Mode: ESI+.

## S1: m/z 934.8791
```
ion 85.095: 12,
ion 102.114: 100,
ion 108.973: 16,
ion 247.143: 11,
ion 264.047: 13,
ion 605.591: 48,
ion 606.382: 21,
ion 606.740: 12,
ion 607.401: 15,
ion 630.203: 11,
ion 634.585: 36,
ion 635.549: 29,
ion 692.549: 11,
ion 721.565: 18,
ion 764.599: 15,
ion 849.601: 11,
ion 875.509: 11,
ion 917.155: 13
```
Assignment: Tentative composition C59H116NO6+. Elutes at 44.7 min.

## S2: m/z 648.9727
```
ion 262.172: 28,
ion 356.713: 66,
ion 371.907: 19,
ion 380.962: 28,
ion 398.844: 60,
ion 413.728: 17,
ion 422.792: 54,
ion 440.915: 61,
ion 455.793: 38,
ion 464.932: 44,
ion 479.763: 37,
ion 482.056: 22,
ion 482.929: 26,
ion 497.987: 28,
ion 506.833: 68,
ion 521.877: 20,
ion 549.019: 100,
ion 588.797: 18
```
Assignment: Likely inorganic or metal-containing ion. Elutes at 44.7 min.

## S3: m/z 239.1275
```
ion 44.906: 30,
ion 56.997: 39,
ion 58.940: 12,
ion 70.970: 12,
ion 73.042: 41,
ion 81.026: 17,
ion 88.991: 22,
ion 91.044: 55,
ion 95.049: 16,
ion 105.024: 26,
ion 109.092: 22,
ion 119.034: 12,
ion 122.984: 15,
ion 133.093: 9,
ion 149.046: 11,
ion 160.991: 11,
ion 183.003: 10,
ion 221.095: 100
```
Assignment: No confident formula. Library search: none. Elutes at 44.7 min.

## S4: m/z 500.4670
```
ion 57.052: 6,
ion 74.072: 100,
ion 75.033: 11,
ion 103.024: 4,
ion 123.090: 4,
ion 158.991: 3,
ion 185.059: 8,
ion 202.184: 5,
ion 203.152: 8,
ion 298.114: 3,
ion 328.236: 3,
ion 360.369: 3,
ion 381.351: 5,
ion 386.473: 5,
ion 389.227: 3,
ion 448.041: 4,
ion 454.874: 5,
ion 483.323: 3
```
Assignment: Tentative composition C30H62NO4+. Elutes at 44.7 min.

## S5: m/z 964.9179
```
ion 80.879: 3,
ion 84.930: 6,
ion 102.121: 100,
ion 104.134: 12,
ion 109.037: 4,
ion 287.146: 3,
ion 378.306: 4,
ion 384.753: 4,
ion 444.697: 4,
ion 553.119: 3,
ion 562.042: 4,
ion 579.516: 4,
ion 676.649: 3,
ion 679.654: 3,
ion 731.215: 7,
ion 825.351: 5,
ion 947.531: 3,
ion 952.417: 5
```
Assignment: Tentative composition C61H120NO6+. What was isolated is the M+2 isotope of that ion. Elutes at 44.7 min.

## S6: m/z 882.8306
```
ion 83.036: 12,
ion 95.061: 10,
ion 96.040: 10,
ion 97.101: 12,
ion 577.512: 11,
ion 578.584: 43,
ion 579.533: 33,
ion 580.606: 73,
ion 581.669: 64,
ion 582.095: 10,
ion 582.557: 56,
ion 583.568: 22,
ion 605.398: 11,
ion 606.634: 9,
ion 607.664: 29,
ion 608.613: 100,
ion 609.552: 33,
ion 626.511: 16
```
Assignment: No confident formula. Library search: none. Elutes at 44.7 min.

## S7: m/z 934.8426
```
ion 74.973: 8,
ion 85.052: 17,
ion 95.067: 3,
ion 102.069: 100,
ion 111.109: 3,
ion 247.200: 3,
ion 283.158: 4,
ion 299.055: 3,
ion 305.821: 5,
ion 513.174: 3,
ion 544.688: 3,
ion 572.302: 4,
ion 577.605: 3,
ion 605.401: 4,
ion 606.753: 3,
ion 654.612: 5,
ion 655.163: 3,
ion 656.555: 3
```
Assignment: Tentative composition C58H112NO7+. This ion alone may not settle the call. Much of the strong signal is not assigned to this ion. Elutes at 44.8 min.

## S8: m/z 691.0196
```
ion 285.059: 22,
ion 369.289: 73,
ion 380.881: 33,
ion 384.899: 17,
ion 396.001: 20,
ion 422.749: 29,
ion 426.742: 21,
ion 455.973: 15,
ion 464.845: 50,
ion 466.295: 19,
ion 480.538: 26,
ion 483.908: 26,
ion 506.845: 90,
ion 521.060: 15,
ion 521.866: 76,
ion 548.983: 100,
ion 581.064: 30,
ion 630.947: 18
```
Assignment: Likely inorganic or metal-containing ion. Elutes at 44.8 min.

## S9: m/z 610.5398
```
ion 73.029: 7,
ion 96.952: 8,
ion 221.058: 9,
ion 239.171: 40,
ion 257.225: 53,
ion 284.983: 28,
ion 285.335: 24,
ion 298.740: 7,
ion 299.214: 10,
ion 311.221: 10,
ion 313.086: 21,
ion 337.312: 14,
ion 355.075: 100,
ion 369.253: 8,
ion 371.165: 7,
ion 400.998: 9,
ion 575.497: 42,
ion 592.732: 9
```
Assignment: Tentative composition C37H72NO5+. Elutes at 44.8 min.

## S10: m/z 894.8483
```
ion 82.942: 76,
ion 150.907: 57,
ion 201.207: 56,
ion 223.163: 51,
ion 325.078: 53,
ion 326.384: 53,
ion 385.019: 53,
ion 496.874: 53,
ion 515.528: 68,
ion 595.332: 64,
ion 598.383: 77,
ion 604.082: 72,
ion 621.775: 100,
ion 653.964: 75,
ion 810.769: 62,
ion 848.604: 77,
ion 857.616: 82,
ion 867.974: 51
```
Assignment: Tentative composition C56H112NO6+. Much of the strong signal is not assigned to this ion. Elutes at 44.8 min.

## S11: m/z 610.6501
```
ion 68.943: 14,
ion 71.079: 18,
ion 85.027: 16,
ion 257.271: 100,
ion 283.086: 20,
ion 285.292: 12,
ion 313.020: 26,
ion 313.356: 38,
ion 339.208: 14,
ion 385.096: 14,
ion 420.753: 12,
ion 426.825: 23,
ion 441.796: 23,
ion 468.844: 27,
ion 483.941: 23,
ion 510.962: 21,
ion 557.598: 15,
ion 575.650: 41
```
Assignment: Tentative composition C40H84NO2+. Elutes at 44.8 min.

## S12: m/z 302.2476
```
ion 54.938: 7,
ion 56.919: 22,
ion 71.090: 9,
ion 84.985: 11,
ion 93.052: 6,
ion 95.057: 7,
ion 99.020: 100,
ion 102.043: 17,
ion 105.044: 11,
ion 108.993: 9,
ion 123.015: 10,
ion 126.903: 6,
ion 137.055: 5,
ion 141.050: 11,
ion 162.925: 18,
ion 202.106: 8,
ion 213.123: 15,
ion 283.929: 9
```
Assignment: Tentative composition C20H32NO+. Much of the strong signal is not assigned to this ion. Elutes at 44.8 min.

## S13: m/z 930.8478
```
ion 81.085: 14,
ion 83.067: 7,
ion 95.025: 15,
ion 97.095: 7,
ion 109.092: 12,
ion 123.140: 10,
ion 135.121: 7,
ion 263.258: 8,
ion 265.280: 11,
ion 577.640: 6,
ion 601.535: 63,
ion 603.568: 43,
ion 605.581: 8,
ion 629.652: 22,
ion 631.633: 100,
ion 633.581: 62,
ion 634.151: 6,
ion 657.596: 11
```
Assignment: Tentative composition C59H112NO6+. Elutes at 44.9 min.

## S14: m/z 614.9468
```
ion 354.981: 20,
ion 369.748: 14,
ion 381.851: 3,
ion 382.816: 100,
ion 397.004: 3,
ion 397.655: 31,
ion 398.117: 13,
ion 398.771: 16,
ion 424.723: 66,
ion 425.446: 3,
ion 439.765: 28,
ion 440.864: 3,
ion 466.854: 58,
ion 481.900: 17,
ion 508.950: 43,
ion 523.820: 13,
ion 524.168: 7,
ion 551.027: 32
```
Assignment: Likely inorganic or metal-containing ion. Elutes at 44.9 min.

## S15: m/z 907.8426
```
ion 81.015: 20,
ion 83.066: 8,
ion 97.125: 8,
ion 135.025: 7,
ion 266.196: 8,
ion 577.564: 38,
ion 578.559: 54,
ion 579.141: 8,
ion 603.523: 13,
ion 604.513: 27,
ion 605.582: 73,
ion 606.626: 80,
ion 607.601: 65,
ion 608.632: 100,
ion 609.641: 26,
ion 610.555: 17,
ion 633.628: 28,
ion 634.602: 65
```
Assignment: Tentative composition C56H111N2O6+. This ion alone may not settle the call. Elutes at 44.9 min.

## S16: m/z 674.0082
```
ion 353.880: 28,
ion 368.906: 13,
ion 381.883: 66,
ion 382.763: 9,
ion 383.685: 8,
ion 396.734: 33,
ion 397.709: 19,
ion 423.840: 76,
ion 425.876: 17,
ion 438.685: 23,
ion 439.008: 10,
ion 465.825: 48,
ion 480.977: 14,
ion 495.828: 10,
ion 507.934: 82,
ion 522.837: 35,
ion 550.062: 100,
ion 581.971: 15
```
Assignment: Likely inorganic or metal-containing ion. Elutes at 44.9 min.

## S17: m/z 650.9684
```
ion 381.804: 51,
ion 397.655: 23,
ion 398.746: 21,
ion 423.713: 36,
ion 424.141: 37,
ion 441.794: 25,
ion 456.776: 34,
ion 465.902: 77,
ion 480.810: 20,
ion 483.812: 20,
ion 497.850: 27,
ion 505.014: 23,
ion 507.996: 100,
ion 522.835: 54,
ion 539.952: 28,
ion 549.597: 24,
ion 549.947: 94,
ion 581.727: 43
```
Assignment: Likely inorganic or metal-containing ion. Elutes at 44.9 min.

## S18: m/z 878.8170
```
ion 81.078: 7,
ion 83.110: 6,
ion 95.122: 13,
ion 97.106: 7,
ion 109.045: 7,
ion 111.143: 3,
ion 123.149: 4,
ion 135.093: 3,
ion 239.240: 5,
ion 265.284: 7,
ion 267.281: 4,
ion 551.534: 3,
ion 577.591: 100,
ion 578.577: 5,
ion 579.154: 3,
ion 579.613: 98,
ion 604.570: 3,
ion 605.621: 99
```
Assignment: Ion C55H108NO6+, likely [M+NH4]+ of C55H104O6; structure open. Class: Glycerolipids. A better scan would help confirm this. Elutes at 44.9 min.
Peak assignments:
- m/z 577.591 C39H77O2+
- m/z 605.621 C41H81O2+

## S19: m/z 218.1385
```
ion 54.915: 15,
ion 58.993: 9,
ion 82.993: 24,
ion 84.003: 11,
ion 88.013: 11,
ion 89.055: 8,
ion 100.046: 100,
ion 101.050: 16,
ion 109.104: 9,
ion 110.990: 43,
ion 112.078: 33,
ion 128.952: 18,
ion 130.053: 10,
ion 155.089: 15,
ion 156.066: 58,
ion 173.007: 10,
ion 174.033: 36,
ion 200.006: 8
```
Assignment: Tentative composition C10H20NO4+. Much of the strong signal is not assigned to this ion. Elutes at 44.9 min.

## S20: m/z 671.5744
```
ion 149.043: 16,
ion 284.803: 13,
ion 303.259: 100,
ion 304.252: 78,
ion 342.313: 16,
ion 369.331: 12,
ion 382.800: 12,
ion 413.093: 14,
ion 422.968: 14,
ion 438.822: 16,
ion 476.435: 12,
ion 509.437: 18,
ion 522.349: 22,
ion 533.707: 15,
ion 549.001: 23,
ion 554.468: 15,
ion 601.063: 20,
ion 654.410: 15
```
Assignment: Tentative composition C45H76NaO2+. This ion alone may not settle the call. Much of the strong signal is not assigned to this ion. Elutes at 45.0 min.

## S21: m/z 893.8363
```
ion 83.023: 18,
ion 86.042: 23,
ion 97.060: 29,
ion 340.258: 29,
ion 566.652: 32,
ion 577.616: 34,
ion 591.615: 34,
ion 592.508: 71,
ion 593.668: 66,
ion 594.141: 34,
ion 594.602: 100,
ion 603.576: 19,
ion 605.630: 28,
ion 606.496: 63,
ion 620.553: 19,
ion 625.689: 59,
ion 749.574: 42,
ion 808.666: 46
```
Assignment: Tentative composition C56H110NO6+. What was isolated is the M+1 isotope of that ion. Elutes at 45.0 min.

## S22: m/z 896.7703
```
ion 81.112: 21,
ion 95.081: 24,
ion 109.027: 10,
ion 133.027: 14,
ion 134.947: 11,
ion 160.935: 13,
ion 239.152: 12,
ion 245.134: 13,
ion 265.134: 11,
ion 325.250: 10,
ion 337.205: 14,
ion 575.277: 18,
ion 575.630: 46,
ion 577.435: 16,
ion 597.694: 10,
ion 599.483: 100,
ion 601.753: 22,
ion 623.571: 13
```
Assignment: Tentative composition C57H102NO6+. Much of the strong signal is not assigned to this ion. Elutes at 45.0 min.

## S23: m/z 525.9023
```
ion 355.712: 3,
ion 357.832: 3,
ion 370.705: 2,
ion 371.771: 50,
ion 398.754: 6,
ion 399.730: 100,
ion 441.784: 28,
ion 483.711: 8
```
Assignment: Likely inorganic or metal-containing ion. Elutes at 45.1 min.

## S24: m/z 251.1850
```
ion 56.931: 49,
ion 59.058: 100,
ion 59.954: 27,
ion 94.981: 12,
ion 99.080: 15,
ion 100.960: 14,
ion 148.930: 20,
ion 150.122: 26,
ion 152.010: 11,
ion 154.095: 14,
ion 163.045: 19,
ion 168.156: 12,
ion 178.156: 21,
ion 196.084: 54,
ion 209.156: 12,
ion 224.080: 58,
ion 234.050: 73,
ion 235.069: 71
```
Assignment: No confident formula. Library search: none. Elutes at 45.1 min.

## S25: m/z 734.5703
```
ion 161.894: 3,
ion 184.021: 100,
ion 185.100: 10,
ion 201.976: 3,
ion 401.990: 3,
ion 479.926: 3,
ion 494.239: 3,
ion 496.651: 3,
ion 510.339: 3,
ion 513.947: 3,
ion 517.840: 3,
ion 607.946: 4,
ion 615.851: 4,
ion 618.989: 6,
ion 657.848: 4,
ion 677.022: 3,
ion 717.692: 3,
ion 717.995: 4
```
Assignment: Tentative composition C40H81NO8P+. Elutes at 45.1 min.

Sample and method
Species: Homo sapiens
Acquired on: Orbitrap Eclipse
Preparation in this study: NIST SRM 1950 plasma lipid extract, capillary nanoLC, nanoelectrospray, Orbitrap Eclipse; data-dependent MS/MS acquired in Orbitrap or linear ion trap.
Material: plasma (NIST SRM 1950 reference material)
Method: MS/MS in quadrupole linear ion trap
Study: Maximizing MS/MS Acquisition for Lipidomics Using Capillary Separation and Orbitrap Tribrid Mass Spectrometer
Tags: lipidomics, nanoLC, tribrid instrument
